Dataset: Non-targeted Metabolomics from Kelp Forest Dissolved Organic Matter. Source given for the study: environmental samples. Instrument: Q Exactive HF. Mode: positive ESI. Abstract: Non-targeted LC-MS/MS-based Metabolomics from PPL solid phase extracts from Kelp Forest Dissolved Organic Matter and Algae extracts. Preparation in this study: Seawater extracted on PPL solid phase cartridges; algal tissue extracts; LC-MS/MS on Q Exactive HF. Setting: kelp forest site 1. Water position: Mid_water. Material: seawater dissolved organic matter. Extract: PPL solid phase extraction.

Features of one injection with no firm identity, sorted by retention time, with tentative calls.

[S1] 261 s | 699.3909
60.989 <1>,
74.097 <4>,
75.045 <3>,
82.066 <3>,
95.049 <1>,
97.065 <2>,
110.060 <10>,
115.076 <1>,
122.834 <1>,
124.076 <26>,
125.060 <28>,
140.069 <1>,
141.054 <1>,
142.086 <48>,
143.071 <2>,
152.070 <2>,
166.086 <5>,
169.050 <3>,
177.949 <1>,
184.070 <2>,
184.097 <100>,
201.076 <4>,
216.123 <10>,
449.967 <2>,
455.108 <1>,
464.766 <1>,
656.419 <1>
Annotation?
Small ions: 142.086 C7H12NO2+, 125.060 C7H9O2+, 124.076 C7H10NO+, 110.060 C6H8NO+. Formula: undetermined. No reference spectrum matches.

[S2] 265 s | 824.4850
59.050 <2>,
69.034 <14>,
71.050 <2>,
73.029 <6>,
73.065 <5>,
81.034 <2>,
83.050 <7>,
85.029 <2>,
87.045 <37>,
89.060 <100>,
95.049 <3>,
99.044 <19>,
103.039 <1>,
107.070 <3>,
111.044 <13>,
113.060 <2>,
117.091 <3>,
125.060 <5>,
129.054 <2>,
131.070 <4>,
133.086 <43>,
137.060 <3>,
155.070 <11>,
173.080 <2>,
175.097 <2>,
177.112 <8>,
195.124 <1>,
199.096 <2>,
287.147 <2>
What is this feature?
Main product ions: 133.086 C6H13O3+, 89.060 C4H9O2+. Ion formula probably C36H74NO19+.
Structure candidates for C36H70O19 [M+NH4]+, most likely first: OCCOCCOCCOCCOCCOCCOCCOCCOC1COC2C(OCCOCCOCCOCCOCCOCCOCCO)COC12 (in silico), p=0.09; OCCOCCOCCOCCOCCOCCOCCOCCOCCOC1COC2C(OCCOCCOCCOCCOCCOCCO)COC12 (in silico), p=0.03; something else, p=0.88

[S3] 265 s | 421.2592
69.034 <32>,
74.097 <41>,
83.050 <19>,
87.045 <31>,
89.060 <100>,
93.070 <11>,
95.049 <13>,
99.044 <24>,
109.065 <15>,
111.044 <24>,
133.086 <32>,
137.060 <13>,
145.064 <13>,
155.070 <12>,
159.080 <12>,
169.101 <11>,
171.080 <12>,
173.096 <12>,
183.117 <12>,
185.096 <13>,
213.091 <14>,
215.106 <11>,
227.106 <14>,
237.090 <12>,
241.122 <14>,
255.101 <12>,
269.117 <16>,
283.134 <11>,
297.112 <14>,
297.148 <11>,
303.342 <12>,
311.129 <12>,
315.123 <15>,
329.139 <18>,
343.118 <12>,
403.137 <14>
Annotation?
Small ions: 133.086 C6H13O3+, 89.060 C4H9O2+, 87.045 C4H7O2+, 74.097 C4H12N+, 69.034 C4H5O+. Formula: undetermined. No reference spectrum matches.

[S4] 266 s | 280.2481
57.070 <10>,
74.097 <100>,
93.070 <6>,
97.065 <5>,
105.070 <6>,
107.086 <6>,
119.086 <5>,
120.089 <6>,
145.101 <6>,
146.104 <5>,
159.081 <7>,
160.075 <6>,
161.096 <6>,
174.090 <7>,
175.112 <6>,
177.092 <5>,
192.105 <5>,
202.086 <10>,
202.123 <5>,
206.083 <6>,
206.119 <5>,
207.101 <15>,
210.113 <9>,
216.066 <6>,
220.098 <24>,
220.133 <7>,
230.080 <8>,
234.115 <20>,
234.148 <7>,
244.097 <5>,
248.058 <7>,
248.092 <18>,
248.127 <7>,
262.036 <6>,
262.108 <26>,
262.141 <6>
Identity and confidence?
Small ions: 74.097 C4H12N+, 57.070 C4H9+. Formula: undetermined. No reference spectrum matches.

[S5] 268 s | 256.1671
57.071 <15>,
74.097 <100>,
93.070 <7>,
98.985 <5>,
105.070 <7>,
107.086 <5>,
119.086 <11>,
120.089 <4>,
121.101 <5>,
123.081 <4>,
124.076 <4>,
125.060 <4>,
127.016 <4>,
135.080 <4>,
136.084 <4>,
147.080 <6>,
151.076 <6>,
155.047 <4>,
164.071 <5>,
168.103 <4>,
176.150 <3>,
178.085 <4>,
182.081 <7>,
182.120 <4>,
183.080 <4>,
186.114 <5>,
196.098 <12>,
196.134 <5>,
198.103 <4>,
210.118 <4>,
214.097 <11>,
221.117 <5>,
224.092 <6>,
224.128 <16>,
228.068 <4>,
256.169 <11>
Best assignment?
Small ions: 151.076 C9H11O2+, 119.086 C9H11+, 105.070 C8H9+, 93.070 C7H9+, 74.097 C4H12N+. Ranked ion formulas (unconfirmed): C10H27NO4P+, score 0.23. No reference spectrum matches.

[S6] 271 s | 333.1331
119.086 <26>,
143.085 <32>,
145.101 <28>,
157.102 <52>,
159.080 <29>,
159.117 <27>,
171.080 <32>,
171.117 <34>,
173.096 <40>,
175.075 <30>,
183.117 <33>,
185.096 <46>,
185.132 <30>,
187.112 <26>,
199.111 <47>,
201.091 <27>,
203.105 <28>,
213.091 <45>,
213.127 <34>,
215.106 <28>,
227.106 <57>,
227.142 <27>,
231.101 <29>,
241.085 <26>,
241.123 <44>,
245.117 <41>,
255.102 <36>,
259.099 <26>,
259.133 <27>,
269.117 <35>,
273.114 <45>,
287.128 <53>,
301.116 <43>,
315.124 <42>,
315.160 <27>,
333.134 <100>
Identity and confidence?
Losses from the precursor: H2O to 315.124, CH2O2 to 287.128, C2H4O2 to 273.114, C6H8O6 to 157.102. Main product ions: 287.128 C17H19O4+, 157.102 C12H13+. C18H21O6+; most likely C18H20O6 as [M+H]+. No structure assigned.

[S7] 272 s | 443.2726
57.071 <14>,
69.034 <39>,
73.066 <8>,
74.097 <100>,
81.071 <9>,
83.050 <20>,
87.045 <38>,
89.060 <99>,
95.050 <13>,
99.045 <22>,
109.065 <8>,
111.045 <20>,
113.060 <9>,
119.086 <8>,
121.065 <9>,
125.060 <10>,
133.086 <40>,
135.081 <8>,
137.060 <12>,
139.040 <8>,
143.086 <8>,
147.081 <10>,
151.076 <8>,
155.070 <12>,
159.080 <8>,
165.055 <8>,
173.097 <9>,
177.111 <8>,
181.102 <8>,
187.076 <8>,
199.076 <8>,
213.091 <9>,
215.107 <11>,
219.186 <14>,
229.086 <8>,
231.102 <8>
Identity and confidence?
Small ions: 133.086 C6H13O3+, 89.060 C4H9O2+, 87.045 C4H7O2+, 74.097 C4H12N+, 69.034 C4H5O+. Formula: undetermined. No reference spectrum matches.

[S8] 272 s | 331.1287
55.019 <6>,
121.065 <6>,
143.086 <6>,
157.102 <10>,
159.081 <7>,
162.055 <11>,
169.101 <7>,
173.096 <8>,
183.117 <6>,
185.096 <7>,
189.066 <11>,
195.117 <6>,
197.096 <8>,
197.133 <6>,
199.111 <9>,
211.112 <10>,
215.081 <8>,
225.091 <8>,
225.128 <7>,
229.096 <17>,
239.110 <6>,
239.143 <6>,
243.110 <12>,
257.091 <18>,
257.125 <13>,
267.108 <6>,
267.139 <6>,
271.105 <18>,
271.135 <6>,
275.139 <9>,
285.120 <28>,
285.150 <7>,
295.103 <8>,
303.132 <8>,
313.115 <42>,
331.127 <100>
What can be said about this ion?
Small ions: 169.101 C13H13+, 157.102 C12H13+, 143.086 C11H11+, 121.065 C8H9O+. Formula: undetermined. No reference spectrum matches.
